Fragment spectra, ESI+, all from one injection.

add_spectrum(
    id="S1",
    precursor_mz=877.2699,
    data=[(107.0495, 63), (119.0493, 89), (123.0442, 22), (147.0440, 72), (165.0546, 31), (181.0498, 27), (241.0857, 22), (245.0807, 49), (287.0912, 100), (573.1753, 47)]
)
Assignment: Likely formula C48H44O16 ([M+H]+, ion C48H45O16+). Collision energy 27.5.

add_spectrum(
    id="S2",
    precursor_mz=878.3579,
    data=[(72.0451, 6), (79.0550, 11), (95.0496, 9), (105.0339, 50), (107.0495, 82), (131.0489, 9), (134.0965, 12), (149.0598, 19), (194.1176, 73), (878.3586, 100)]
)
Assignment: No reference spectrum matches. No formula scored well. Fragments with one fitting formula: 134.0965 C9H12N+, 131.0489 C9H7O+, 107.0495 C7H7O+, 95.0496 C6H7O+. Collision energy 27.5.

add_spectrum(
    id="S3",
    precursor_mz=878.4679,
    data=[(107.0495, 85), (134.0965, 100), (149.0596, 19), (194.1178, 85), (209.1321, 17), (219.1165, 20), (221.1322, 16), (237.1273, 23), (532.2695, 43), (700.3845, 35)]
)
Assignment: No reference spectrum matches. No formula scored well. Fragments with one fitting formula: 134.0965 C9H12N+, 107.0495 C7H7O+. Collision energy 27.5.

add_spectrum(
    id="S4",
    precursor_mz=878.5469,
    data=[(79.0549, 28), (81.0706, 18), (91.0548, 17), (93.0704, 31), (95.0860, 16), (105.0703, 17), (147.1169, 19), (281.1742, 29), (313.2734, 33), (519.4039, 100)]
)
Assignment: Likely formula C44H76O16 ([M+NH4]+, ion C44H80NO16+). Collision energy 27.5.

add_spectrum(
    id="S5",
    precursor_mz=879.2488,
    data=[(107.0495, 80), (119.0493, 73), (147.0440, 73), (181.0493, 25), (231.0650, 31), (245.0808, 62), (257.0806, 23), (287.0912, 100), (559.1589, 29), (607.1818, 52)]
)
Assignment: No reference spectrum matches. No formula scored well. Fragments with one fitting formula: 107.0495 C7H7O+. Collision energy 27.5.

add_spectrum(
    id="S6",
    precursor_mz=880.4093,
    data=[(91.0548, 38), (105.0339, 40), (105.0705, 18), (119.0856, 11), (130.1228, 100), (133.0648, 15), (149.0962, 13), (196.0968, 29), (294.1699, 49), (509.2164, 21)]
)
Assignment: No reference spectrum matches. No formula scored well. Fragments with one fitting formula: 149.0962 C10H13O+, 130.1228 C7H16NO+, 119.0856 C9H11+, 91.0548 C7H7+. Commonly read as 91.0548 (benzyl or tropylium), though other structures fit. Collision energy 27.5.

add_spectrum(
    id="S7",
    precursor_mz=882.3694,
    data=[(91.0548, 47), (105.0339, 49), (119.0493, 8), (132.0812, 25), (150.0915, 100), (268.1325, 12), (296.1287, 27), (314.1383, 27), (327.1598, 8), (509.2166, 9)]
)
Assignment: [M+H]+ of C49H55NO14; a weak lead is CCc1ccc(C(=O)NC(c2ccccc2)C(O)C(=O)OC2CC3(O)C(OC(=O)c4ccccc4)C4C5(OC(C)=O)COC5CC(O)C4(C)C(=O)C(OC(C)=O)C(=C2C)C3(C)C)cc1 or something close to it. Class: Prenol lipids. Collision energy 27.5.

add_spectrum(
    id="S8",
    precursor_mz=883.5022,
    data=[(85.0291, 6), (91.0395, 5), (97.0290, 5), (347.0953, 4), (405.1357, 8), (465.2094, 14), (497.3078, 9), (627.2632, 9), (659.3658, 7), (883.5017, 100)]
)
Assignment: Likely formula C44H76O16 ([M+Na]+, ion C44H76NaO16+). Collision energy 27.5.

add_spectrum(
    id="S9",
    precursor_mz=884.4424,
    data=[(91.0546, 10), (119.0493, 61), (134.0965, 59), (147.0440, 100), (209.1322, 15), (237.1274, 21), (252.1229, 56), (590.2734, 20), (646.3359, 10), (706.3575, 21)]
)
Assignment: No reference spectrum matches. No formula scored well. Fragments with one fitting formula: 134.0965 C9H12N+, 91.0546 C7H7+. Collision energy 27.5.

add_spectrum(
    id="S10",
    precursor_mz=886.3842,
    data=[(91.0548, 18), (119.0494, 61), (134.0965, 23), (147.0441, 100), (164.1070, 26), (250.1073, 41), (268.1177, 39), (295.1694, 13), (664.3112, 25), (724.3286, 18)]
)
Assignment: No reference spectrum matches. No formula scored well. Fragments with one fitting formula: 164.1070 C10H14NO+, 134.0965 C9H12N+. Collision energy 27.5.

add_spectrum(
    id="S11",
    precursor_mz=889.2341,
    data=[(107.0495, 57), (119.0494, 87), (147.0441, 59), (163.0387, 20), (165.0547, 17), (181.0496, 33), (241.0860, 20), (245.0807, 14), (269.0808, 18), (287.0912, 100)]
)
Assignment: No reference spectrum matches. No formula scored well. Fragments with one fitting formula: 107.0495 C7H7O+. Collision energy 27.5.

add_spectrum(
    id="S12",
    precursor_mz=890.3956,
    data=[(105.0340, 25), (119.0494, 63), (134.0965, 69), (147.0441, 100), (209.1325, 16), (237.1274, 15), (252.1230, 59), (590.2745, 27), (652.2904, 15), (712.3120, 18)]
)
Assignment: Best ion formula, uncertain: C48H60NO15+. Collision energy 27.5.

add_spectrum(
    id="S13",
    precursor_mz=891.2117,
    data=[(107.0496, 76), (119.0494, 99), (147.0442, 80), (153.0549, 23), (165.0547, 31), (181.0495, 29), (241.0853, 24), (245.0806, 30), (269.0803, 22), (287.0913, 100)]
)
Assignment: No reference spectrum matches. No formula scored well. Fragments with one fitting formula: 153.0549 C8H9O3+, 107.0496 C7H7O+. Collision energy 27.5.

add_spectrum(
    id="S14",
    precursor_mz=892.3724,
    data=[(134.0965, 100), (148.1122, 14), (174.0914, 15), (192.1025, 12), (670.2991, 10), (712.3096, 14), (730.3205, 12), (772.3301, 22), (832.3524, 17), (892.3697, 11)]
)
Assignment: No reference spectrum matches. No formula scored well. Precursor loses C2H4O2 to 832.3524, C6H10O5 to 730.3205, C6H12O6 to 712.3096. Fragments with one fitting formula: 148.1122 C10H14N+, 134.0965 C9H12N+. Collision energy 27.5.

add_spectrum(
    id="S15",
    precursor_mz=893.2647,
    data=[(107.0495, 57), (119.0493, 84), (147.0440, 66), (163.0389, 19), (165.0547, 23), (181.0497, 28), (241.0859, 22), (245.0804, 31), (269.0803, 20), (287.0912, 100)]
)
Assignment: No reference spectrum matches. No formula scored well. Fragments with one fitting formula: 107.0495 C7H7O+. Collision energy 27.5.

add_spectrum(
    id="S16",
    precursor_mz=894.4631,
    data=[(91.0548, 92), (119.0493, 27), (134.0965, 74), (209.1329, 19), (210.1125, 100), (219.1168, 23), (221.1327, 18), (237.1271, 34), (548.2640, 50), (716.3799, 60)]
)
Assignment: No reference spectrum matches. No formula scored well. Fragments with one fitting formula: 134.0965 C9H12N+, 91.0548 C7H7+. Commonly read as 91.0548 (benzyl or tropylium), though other structures fit. Collision energy 27.5.

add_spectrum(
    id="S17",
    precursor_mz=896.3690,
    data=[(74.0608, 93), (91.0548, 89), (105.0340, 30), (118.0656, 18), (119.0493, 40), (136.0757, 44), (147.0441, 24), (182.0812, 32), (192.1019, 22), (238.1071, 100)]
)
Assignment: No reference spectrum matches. No formula scored well. Fragments with one fitting formula: 136.0757 C8H10NO+, 118.0656 C8H8N+, 91.0548 C7H7+. Commonly read as 136.0757 (tyrosine immonium), 91.0548 (benzyl or tropylium), though other structures fit. Collision energy 27.5.

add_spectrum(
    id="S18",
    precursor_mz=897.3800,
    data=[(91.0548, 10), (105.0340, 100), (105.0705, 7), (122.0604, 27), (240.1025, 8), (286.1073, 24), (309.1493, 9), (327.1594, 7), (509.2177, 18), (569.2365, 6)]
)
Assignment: [M+NH4]+ of C49H53NO14; a weak lead is CC=CC(=O)OC1C(=O)C2(C)C(O)CC3OCC3(OC(C)=O)C2C(OC(=O)c2ccccc2)C2(O)CC(OC(=O)C(O)C(NC(=O)c3ccccc3)c3ccccc3)C(C)=C1C2(C)C or something close to it. Class: Prenol lipids. Collision energy 27.5.
Candidates, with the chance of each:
- CC(=O)OC12COC1CC(O)C1(C)C(=O)C(OC(=O)C3CC3)C3=C(C)C(OC(=O)C(O)C(NC(=O)c4ccccc4)c4ccccc4)CC(O)(C(OC(=O)c4ccccc4)C21)C3(C)C as [M+NH4]+ 15%
- CC(=O)OC1C(=O)C2(C)C(O)CC3OCC3(OC(=O)C3CC3)C2C(OC(=O)c2ccccc2)C2(O)CC(OC(=O)C(O)C(NC(=O)c3ccccc3)c3ccccc3)C(C)=C1C2(C)C as [M+NH4]+ 12%
- CC=CC(=O)OC1C(=O)C2(C)C(O)CC3OCC3(OC(C)=O)C2C(OC(=O)c2ccccc2)C2(O)CC(OC(=O)C(O)C(NC(=O)c3ccccc3)c3ccccc3)C(C)=C1C2(C)C as [M+NH4]+ 6%
- CCCNC(=O)OC1C(=O)C2(C)C(O)CC3OCC3(OC(C)=O)C2C(OC(=O)c2ccccc2)C2(O)CC(OC(=O)C(O)C(NC(=O)c3ccccc3)c3ccccc3)C(C)=C1C2(C)C as [M+H]+ 5%
- other 62%

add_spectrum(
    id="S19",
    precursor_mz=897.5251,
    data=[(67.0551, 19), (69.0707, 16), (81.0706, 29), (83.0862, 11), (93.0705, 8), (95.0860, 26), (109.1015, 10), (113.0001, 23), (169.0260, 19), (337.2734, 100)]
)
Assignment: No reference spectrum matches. No formula scored well. Fragments with one fitting formula: 109.1015 C8H13+, 95.0860 C7H11+. Collision energy 27.5.

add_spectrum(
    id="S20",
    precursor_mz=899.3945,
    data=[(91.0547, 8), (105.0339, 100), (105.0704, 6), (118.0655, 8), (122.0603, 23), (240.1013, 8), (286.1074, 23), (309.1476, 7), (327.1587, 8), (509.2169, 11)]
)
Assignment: [M+NH4]+ of C49H55NO14; a weak lead is CCCC(=O)OC12COC1CC(O)C1(C)C(=O)C(OC(C)=O)C3=C(C)C(OC(=O)C(O)C(NC(=O)c4ccccc4)c4ccccc4)CC(O)(C(OC(=O)c4ccccc4)C21)C3(C)C or something close to it. Class: Prenol lipids. Collision energy 27.5.

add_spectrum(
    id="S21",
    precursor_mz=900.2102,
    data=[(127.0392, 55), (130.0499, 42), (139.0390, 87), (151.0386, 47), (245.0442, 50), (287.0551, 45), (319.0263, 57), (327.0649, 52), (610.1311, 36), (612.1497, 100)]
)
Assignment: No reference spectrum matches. No formula scored well. Fragments with one fitting formula: 139.0390 C7H7O3+, 130.0499 C5H8NO3+, 127.0392 C6H7O3+. Collision energy 27.5.

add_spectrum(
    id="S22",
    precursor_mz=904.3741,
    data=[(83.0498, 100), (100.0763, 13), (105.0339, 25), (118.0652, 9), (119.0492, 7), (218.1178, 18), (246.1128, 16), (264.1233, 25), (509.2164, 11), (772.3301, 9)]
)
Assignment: Best ion formula, uncertain: C48H58NO16+. Class: Prenol lipids. Collision energy 27.5.

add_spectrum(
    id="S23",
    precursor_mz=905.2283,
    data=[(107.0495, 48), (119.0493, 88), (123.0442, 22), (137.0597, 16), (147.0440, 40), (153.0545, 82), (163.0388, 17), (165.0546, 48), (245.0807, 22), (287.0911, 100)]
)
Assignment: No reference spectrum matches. No formula scored well. Fragments with one fitting formula: 153.0545 C8H9O3+, 123.0442 C7H7O2+, 107.0495 C7H7O+. Collision energy 27.5.

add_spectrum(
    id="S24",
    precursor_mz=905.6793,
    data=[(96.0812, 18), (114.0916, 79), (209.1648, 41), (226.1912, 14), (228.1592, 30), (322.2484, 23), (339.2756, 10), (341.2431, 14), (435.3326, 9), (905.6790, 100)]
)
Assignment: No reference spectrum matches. No formula scored well. Fragments with one fitting formula: 114.0916 C6H12NO+, 96.0812 C6H10N+. Collision energy 27.5.

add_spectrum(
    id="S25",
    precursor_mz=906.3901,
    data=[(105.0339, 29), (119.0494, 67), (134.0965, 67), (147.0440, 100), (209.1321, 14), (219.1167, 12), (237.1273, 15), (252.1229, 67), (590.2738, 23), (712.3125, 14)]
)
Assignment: Likely formula C48H59NO16 ([M+H]+, ion C48H60NO16+). Class: Prenol lipids. Collision energy 27.5.

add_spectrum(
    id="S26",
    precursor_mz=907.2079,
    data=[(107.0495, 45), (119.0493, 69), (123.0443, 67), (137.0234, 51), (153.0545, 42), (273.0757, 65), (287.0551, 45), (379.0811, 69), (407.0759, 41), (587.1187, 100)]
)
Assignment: Best ion formula, uncertain: C47H39O19+. Collision energy 27.5.

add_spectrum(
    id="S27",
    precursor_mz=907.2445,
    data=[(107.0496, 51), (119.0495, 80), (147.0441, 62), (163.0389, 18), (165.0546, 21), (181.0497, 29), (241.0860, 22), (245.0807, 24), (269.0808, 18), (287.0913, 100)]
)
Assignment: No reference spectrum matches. No formula scored well. Fragments with one fitting formula: 107.0496 C7H7O+. Collision energy 27.5.

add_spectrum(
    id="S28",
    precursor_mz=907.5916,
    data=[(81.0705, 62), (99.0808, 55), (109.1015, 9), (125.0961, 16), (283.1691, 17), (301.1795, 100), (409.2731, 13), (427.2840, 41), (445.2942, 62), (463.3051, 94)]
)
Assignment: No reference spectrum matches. No formula scored well. Fragments with one fitting formula: 125.0961 C8H13O+, 109.1015 C8H13+, 99.0808 C6H11O+. Collision energy 27.5.

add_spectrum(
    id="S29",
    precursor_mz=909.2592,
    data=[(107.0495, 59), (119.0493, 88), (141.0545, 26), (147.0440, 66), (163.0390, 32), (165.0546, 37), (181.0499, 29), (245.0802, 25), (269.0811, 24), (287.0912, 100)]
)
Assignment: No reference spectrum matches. No formula scored well. Fragments with one fitting formula: 141.0545 C7H9O3+, 107.0495 C7H7O+. Collision energy 27.5.

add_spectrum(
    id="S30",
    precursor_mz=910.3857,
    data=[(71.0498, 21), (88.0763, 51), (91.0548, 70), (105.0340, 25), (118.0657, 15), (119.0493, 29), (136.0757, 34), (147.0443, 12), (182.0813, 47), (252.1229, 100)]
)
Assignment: Likely CCCC(=O)NC(c1ccccc1)C(O)C(=O)OC1CC2(O)C(OC(=O)c3ccccc3)C3C4(OC(C)=O)COC4CC(OC4OCC(O)C(O)C4O)C3(C)C(=O)C(O)C(=C1C)C2(C)C or a close isomer (C47H59NO17, [M+H]+). Collision energy 27.5.
Candidates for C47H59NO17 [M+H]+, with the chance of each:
- CCCC(=O)NC(c1ccccc1)C(O)C(=O)OC1CC2(O)C(OC(=O)c3ccccc3)C3C4(OC(C)=O)COC4CC(OC4OCC(O)C(O)C4O)C3(C)C(=O)C(O)C(=C1C)C2(C)C 71%
- other 29%

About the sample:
Study organism: Taxus wallichiana var. chinensis
Instrument: Q Exactive
Project: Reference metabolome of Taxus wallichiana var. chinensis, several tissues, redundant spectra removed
